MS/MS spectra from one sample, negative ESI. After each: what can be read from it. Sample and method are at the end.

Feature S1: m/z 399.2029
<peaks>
59.0139 <231> C2H3O2-
87.0087 <100> C3H3O3-
95.0101 <23>
103.0037 <39>
112.9882 <128> C4HO4-
237.1879 <25>
249.1852 <39>
267.1966 <999> C16H27O3-
268.1999 <77>
279.1803 <23>
309.8643 <28>
</peaks>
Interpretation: Best ion formula, uncertain: C20H31O8-. Estimated probability 0.51. CE 27.5.

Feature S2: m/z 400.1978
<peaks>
59.0138 <999> C2H3O2-
61.9883 <666>
71.0139 <500> C3H3O2-
101.0241 <273> C4H5O3-
105.0197 <412> C3H5O4-
121.0298 <688> C7H5O2-
169.8875 <234>
171.1027 <306> C9H15O3-
181.0662 <271> C13H9O-
269.0014 <247>
327.2174 <293>
</peaks>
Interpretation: Best ion formula, uncertain: C19H30NO8-. Estimated probability 0.74. CE 27.5.

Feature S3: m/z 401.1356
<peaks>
212.0748 <54>
226.0385 <42>
239.0447 <42> C10H9NO6-•
240.0519 <61> C10H10NO6-
241.0621 <52> C13H9N2O3-
255.0775 <104> C14H11N2O3-
267.0415 <154>
267.0775 <66> C15H11N2O3-
281.0934 <65> C16H13N2O3-
282.0648 <39> C15H10N2O4-•
283.0725 <92> C15H11N2O4-
295.0723 <89> C16H11N2O4-
309.0884 <147> C17H13N2O4- loss of C3H8O3
315.0985 <41> C16H15N2O5- loss of C4H6O2
337.0836 <78> C18H13N2O5- loss of C2H8O2
369.1097 <293> C19H17N2O6- loss of CH4O
370.1133 <35>
401.1356 <999> precursor
</peaks>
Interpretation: C20H21N2O7-; most likely C20H22N2O7 as [M-H]-. No structure assigned. Estimated probability 0.87. CE 27.5.

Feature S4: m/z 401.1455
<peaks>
59.0138 <999> C2H3O2-
71.0138 <59> C3H3O2-
89.0246 <34>
101.0245 <38>
109.0296 <23>
125.0244 <32>
135.0453 <35>
137.0246 <36>
146.0375 <198> C9H6O2-•
161.0609 <65> C10H9O2-
162.0321 <34>
164.0481 <146> C9H8O3-•
177.0555 <26>
179.0715 <470> C10H11O3-
180.0749 <30>
181.0508 <28>
203.0329 <62>
289.0713 <27>
</peaks>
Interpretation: Tentatively coniferin, COc1cc(C=CCO)ccc1OC1OC(CO)C(O)C(O)C1O or a related isomer (C16H22O8, [M+CH3COO]-). Likely class: Organooxygen compounds. Estimated probability 0.63. CE 27.5.
Chance of each structure for C16H22O8 [M+CH3COO]-: 63% coniferin, COc1cc(C=CCO)ccc1OC1OC(CO)C(O)C(O)C1O; 3% COc1ccc(C=CCO)cc1OC1OC(CO)C(O)C(O)C1O; 34% other

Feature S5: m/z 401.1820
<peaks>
57.0345 <103> C3H5O-
59.0139 <375> C2H3O2-
71.0139 <277> C3H3O2-
73.0295 <129> C3H5O2-
85.0296 <132> C4H5O2-
89.0245 <135> C3H5O3-
101.0246 <158> C4H5O3-
103.0402 <213> C4H7O3-
108.0219 <999> C6H4O2-•
109.0297 <836> C6H5O2-
113.0246 <100> C5H5O3-
135.0456 <112> C8H7O2-
151.0767 <100> C9H11O2-
152.0117 <909> C7H4O4-•
153.0196 <392> C7H5O4-
179.1082 <98> C11H15O2-
203.1080 <276> C13H15O2-
221.1184 <465> C13H17O3-
</peaks>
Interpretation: Best ion formula, uncertain: C19H29O9-. Estimated probability 0.57. CE 27.5.

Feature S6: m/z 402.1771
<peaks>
59.0138 <999> C2H3O2-
71.0139 <548> C3H3O2-
72.0173 <87>
73.0295 <153> C3H5O2-
83.0139 <101> C4H3O2-
85.0296 <231> C4H5O2-
89.0245 <430> C3H5O3-
101.0245 <449> C4H5O3-
113.0245 <206> C5H5O3-
119.0353 <146> C4H7O4-
161.0461 <280> C6H9O5-
161.0971 <165> C11H13O-
162.0485 <93>
223.0979 <108> C12H15O4-
236.0853 <97>
241.1083 <88> C12H17O5-
270.1064 <88>
359.1709 <94> C17H27O8- loss of HNCO
</peaks>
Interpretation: Best ion formula, uncertain: C18H28NO9-. Estimated probability 0.58. CE 27.5.

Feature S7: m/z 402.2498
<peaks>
59.0137 <999> C2H3O2-
121.0300 <612> C7H5O2-
359.1192 <618>
378.0223 <460>
</peaks>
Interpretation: Best ion formula, uncertain: C20H36NO7-. Estimated probability 0.88. CE 27.5.

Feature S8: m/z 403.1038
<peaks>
59.0139 <999> C2H3O2-
71.0139 <259> C3H3O2-
73.0296 <73> C3H5O2-
85.0296 <92> C4H5O2-
89.0244 <132> C3H5O3-
101.0244 <172> C4H5O3-
107.0502 <75> C7H7O-
113.0245 <110> C5H5O3-
119.0353 <62> C4H7O4-
128.0357 <54>
141.0713 <100> C11H9-
143.0465 <65>
151.0403 <269> C8H7O3-
161.0461 <76> C6H9O5-
185.0610 <107> C12H9O2-
203.0719 <64> C12H11O3-
247.0614 <261> C13H11O5-
306.0768 <79>
</peaks>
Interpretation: Best ion formula, uncertain: C20H19O9-. Estimated probability 0.83. CE 27.5.

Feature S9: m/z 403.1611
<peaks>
57.0345 <39>
59.0138 <999> C2H3O2-
71.0139 <121> C3H3O2-
85.0295 <35>
89.0245 <129> C3H5O3-
101.0247 <76> C4H5O3-
113.0247 <52> C5H5O3-
119.0350 <44> C4H7O4-
137.0972 <45> C9H13O-
161.0970 <35>
179.1077 <36>
181.0872 <74> C10H13O3-
197.1184 <426> C11H17O3-
223.0978 <37>
241.1083 <683> C12H17O5-
242.1108 <52>
343.1766 <34>
388.1133 <50>
</peaks>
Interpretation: Tentatively CC(=CC=CCC(C)C(O)CC(=O)O)C(=O)OC1OC(CO)C(O)C(O)C1O or a related isomer (C18H28O10, [M-H]-). Estimated probability 0.50. CE 27.5.

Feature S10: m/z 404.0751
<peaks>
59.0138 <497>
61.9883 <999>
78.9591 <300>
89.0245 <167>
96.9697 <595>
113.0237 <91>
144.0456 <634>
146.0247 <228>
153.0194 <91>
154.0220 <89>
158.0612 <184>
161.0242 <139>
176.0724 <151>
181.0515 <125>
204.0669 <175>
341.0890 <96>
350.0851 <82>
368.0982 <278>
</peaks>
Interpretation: Formula candidates: C15H19NO10P-, score 0.74; C16H19ClNO9-, score 0.26. Under C15H19NO10P-: assigned ions: 204.0669 C11H10NO3-, 181.0515 C9H9O4-, 176.0724 C10H10NO2-, 161.0242 C9H5O3-, 158.0612 C10H8NO-, 153.0194 C7H5O4-, 144.0456 C9H6NO-, 113.0237 C5H5O3-, 96.9697 H2O4P-, 89.0245 C3H5O3-, 78.9591 O3P-, 59.0138 C2H3O2-. CE 27.5.

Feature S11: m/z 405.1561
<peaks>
59.0138 <72> C2H3O2-
93.0346 <39>
121.0297 <74> C7H5O2-
122.0374 <115> C7H6O2-•
149.0246 <400> C8H5O3-
150.0325 <841> C8H6O3-•
161.0248 <73> C9H5O3-
164.0484 <99>
165.0559 <999> C9H9O3-
166.0592 <65>
176.0475 <36>
179.0349 <115> C9H7O4-
180.0433 <67>
194.0589 <89>
195.0664 <548> C10H11O4-
209.0822 <193> C11H13O4-
357.1346 <248> C20H21O6- loss of CH4O2
358.1377 <36>
</peaks>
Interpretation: [M-H]- of C21H26O8; best candidate, uncertain: COc1cc(C(O)C(CO)Oc2c(OC)cc(C=CCO)cc2OC)ccc1O. Estimated probability 0.64. CE 27.5.
Chance of each structure for C21H26O8 [M-H]-: 64% COc1cc(C(O)C(CO)Oc2c(OC)cc(C=CCO)cc2OC)ccc1O; 3% COC(=O)CCc1ccc(OC(CO)C(O)c2ccc(O)c(OC)c2)c(OC)c1; 33% other

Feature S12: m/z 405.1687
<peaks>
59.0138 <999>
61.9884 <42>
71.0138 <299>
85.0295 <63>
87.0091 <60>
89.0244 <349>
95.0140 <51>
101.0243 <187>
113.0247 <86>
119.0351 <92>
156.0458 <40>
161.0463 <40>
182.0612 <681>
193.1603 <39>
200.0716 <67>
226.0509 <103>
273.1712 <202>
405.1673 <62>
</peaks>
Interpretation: Low-mass fragments fit 113.0247 C5H5O3-, 101.0243 C4H5O3-, 95.0140 C5H3O2-, 89.0244 C3H5O3-, 87.0091 C3H3O3-, 85.0295 C4H5O2-, 71.0138 C3H3O2-, 59.0138 C2H3O2-. Often a marker: 89.0244 (lactate); isomers are possible. Formula candidates: C17H29N2O7S-, score 0.08. CE 27.5.

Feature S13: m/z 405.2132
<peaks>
57.0345 <126> C3H5O-
59.0138 <999> C2H3O2-
71.0138 <568> C3H3O2-
74.0248 <104>
85.0295 <143> C4H5O2-
89.0245 <512> C3H5O3-
99.0565 <108>
101.0245 <418> C4H5O3-
113.0246 <249> C5H5O3-
119.0351 <266> C4H7O4-
128.0355 <244>
143.0462 <368>
161.0459 <106> C6H9O5-
181.1233 <151> C11H17O2-
243.1602 <772> C13H23O4-
254.0784 <153>
272.0890 <172>
405.2145 <585> precursor
</peaks>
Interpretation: C19H33O9-; most likely C19H34O9 as [M-H]-. No structure assigned. Estimated probability 0.86. CE 27.5.

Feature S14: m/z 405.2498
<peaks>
59.0138 <596> C2H3O2-
71.0139 <175> C3H3O2-
73.0295 <59> C3H5O2-
85.0295 <46> C4H5O2-
87.0452 <68> C4H7O2-
89.0245 <156> C3H5O3-
101.0245 <97> C4H5O3-
113.0245 <56> C5H5O3-
119.0350 <55> C4H7O4-
171.1028 <167> C9H15O3-
181.1235 <243> C11H17O2-
201.1134 <188> C10H17O4-
203.1290 <56> C10H19O4-
225.1133 <999>
226.1167 <63>
243.1599 <56> C13H23O4-
387.2393 <154> C20H35O7- loss of H2O
405.2487 <191> precursor
</peaks>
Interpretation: C20H37O8-; most likely C20H38O8 as [M-H]-. No structure assigned. Estimated probability 0.71. CE 27.5.

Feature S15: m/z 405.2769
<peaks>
58.0298 <89> C2H4NO-
82.0300 <17>
83.0615 <26> C4H7N2-
84.0455 <51> C4H6NO-
101.0720 <71> C4H9N2O-
109.0408 <115> C5H5N2O-
125.0357 <17>
125.0718 <36> C6H9N2O-
127.0515 <492> C5H7N2O2-
128.0354 <113> C5H6NO3-
145.0621 <498> C5H9N2O3-
146.0649 <12>
152.9959 <12>
276.2329 <12>
343.2753 <108> C22H35N2O- loss of CH2O3
361.2885 <27>
387.2647 <68> C23H35N2O3- loss of H2O
405.2758 <999> precursor
</peaks>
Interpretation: Probably FA 18:3 amide of glutamine, C23H38N2O4, as [M-H]-. Estimated probability 0.71. CE 27.5.

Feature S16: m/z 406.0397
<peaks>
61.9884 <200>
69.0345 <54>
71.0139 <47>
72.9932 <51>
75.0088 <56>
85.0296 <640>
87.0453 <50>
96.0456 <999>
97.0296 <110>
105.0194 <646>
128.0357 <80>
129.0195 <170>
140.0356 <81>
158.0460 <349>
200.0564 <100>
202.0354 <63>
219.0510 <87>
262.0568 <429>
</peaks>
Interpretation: Low-mass fragments fit 140.0356 C6H6NO3-, 128.0357 C5H6NO3-, 105.0194 C3H5O4-, 97.0296 C5H5O2-, 96.0456 C5H6NO-, 85.0296 C4H5O2-, 75.0088 C2H3O3-, 72.9932 C2HO3-, 69.0345 C4H5O-. Formula candidates: C10H17NO14P-, score 0.32. CE 27.5.

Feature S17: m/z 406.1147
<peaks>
59.0139 <925> C2H3O2-
71.0139 <425> C3H3O2-
85.0296 <94> C4H5O2-
87.0089 <90> C3H3O3-
89.0246 <498> C3H5O3-
101.0245 <254> C4H5O3-
112.9882 <71> C4HO4-
113.0245 <194> C5H5O3-
119.0354 <155> C4H7O4-
133.0297 <96> C8H5O2-
134.0377 <184> C8H6O2-•
156.0458 <76> C10H6NO-
182.0612 <999> C12H8NO-
183.0646 <67>
200.0717 <72> C12H10NO2-
226.0512 <155> C13H8NO3-
231.1028 <183> C14H15O3-
275.0931 <430> C15H15O5-
</peaks>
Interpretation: C19H20NO9-; most likely C19H21NO9 as [M-H]-. No structure assigned. Estimated probability 0.81. CE 27.5.

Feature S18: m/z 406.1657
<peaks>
58.0298 <181> C2H4NO-
59.0138 <574> C2H3O2-
71.0139 <256> C3H3O2-
74.0248 <374> C2H4NO2-
89.0246 <214> C3H5O3-
99.0564 <298> C4H7N2O-
101.0244 <158> C4H5O3-
128.0355 <872> C5H6NO3-
133.0694 <171> C6H13OS-
135.0566 <107> C7H7N2O-
143.0463 <999> C5H7N2O3-
146.0461 <111> C5H8NO4-
179.0463 <284> C8H7N2O3-
210.0886 <238> C9H12N3O3-
254.0783 <556> C10H12N3O5-
272.0888 <502> C10H14N3O6-
275.0930 <131>
406.1652 <559> precursor
</peaks>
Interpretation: Tentatively CCCCCC(O)SCC(NC(=O)CCC(N)C(=O)O)C(=O)NCC(=O)O or a related isomer (C16H29N3O7S, [M-H]-). Likely class: Carboxylic acids and derivatives. Estimated probability 0.52. CE 27.5.

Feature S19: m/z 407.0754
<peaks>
59.0139 <548> C2H3O2-
61.9885 <147>
69.0345 <56> C4H5O-
71.0137 <231> C3H3O2-
87.0088 <61> C3H3O3-
89.0246 <312> C3H5O3-
96.9695 <85> CH2ClO3-
101.0247 <121> C4H5O3-
113.0248 <161> C5H5O3-
119.0355 <142> C4H7O4-
119.0504 <272> C8H7O-
147.0454 <98> C9H7O2-
179.0561 <124> C6H11O6-
185.0225 <187> C5H10ClO5-
191.0352 <999> C10H7O4-
293.0882 <324> C11H17O9-
371.0981 <109> C16H19O10- loss of HCl
407.0731 <93> precursor
</peaks>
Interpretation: Best ion formula, uncertain: C16H20ClO10-. Estimated probability 0.85. CE 27.5.

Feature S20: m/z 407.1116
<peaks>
59.0138 <35>
81.0346 <25>
125.0247 <52> C6H5O3-
125.0608 <30>
165.0921 <183> C10H13O2-
209.0820 <999> C11H13O4-
210.0852 <57>
245.0817 <24>
371.1357 <118> C17H23O9- loss of HCl
</peaks>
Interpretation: C17H24ClO9-; most likely C17H24O9 as [M+Cl]-. No structure assigned. Likely class: Organooxygen compounds. Estimated probability 1.00. CE 27.5.
Chance of each structure for C17H24O9 [M+Cl]-: 24% 1-[(pentanoyl)-phloroglucinyl]-glucopyranoside, CCCCC(=O)c1c(O)cc(O)cc1OC1OC(CO)C(O)C(O)C1O; 3% multifidol glucoside, CCC(C)C(=O)c1c(O)cc(O)cc1OC1OC(CO)C(O)C(O)C1O; 73% other

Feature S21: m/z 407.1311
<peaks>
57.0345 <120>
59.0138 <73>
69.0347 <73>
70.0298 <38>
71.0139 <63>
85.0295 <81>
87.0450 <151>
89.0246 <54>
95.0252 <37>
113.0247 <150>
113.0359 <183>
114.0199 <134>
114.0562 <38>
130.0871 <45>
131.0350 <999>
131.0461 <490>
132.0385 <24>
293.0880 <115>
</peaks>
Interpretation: Formula candidates: C15H23N2O11-, score 0.79; C16H27N2O6S2-, score 0.08. If right, neutral C15H24N2O11, [M-H]-. Under C15H23N2O11-: assigned ions: 293.0880 C11H17O9-, 131.0461 C4H7N2O3-, 131.0350 C5H7O4-, 130.0871 C6H12NO2-, 114.0199 C4H4NO3-, 113.0359 C4H5N2O2-, 113.0247 C5H5O3-, 89.0246 C3H5O3-, 87.0450 C4H7O2-, 85.0295 C4H5O2-, 71.0139 C3H3O2-, 69.0347 C4H5O-, 59.0138 C2H3O2-, 57.0345 C3H5O-. CE 27.5.

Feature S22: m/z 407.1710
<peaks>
59.0138 <189> C2H3O2-
87.0088 <112> C3H3O3-
112.9883 <131> C4HO4-
121.0301 <108> C7H5O2-
122.0376 <155> C7H6O2-•
133.0295 <122> C8H5O2-
134.0379 <286> C8H6O2-•
149.0246 <763> C8H5O3-
150.0326 <769> C8H6O3-•
162.0325 <139> C9H6O3-•
164.0480 <153> C9H8O3-•
165.0560 <999> C9H9O3-
195.0666 <616> C10H11O4-
231.1021 <281> C14H15O3-
275.0932 <778> C15H15O5-
344.1264 <168> C19H20O6-•
359.1496 <639> C20H23O6- loss of CH4O2
360.1522 <96>
</peaks>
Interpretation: [M-H]- of C21H28O8; best candidate, uncertain: COc1cc(C(O)C(CO)Oc2c(OC)cc(CCCO)cc2OC)ccc1O. Estimated probability 0.50. CE 27.5.
Chance of each structure for C21H28O8 [M-H]-: 50% COc1cc(C(O)C(CO)Oc2c(OC)cc(CCCO)cc2OC)ccc1O; 3% COc1ccc(C(O)C(CO)Oc2c(OC)cc(C(C)O)cc2OC)cc1OC; 47% other

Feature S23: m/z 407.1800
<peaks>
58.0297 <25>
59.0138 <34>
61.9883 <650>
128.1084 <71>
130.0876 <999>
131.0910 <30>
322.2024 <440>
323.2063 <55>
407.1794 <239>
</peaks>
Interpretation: Low-mass fragments fit 130.0876 C6H12NO2-, 128.1084 C7H14NO-. CE 27.5.

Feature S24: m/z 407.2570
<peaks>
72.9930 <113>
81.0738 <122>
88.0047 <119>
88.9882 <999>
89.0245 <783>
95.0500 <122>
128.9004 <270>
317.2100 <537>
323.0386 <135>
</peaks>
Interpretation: Low-mass fragments fit 89.0245 C3H5O3-, 72.9930 C2HO3-. Often a marker: 89.0245 (lactate); isomers are possible. CE 27.5.

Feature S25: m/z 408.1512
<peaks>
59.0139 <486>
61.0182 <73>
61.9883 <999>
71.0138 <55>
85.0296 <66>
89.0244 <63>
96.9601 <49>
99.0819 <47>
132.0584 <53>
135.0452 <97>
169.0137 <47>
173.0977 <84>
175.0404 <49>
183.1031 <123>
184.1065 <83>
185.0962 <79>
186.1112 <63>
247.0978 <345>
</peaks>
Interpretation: Low-mass fragments fit 89.0244 C3H5O3-, 85.0296 C4H5O2-, 71.0138 C3H3O2-, 59.0139 C2H3O2-. CE 27.5.

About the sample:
Study organism: Clematis chinensis
Instrument: Q Exactive
Project: Reference metabolome of Clematis chinensis, several tissues, redundant spectra removed
